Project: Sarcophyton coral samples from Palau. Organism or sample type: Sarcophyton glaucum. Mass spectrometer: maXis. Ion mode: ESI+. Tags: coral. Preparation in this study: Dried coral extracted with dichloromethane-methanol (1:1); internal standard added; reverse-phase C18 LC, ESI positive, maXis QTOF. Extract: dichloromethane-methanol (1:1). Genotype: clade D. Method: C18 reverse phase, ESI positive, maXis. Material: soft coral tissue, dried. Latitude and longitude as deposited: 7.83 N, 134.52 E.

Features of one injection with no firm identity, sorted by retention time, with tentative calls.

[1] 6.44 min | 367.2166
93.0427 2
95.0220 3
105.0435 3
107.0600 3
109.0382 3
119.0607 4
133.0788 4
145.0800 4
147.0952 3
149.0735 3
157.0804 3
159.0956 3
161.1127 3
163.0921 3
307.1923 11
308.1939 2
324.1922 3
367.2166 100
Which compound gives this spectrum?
Fragments with one fitting formula: 119.0607 C7H7N2+, 107.0600 C6H7N2+.

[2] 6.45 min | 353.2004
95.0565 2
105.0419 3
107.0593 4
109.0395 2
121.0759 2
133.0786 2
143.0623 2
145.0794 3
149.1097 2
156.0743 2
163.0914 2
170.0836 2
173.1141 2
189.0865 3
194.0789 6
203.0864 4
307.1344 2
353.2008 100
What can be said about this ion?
Fragments with one fitting formula: 109.0395 C5H5N2O+.

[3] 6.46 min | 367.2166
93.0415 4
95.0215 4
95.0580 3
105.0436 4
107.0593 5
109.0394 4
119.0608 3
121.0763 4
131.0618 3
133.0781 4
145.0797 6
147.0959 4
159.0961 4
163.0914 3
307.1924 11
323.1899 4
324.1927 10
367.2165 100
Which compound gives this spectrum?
Fragments with one fitting formula: 119.0608 C7H7N2+, 109.0394 C5H5N2O+.

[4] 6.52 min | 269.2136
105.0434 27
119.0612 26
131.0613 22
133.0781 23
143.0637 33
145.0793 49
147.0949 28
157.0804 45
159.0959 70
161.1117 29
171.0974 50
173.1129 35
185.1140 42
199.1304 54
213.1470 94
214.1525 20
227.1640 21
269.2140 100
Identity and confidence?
No confident match or formula.

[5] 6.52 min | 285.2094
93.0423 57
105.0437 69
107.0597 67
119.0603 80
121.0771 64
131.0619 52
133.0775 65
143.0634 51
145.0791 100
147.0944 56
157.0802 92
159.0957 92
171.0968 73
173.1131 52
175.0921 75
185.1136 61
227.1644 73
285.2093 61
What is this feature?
No annotation.

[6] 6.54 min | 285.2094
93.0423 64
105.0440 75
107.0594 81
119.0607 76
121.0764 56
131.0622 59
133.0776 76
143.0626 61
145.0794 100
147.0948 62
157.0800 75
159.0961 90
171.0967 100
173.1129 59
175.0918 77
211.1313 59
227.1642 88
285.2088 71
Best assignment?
Fragments with one fitting formula: 119.0607 C7H7N2+.

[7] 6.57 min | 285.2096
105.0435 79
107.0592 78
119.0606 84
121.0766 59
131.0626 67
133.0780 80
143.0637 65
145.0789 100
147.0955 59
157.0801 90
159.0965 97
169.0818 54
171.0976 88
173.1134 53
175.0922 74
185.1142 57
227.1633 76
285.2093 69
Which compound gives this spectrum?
No confident match or formula.

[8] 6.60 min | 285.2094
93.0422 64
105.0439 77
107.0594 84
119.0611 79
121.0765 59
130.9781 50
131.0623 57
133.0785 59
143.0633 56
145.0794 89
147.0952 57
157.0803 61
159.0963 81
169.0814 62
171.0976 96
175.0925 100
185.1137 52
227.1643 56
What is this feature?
Not annotated.
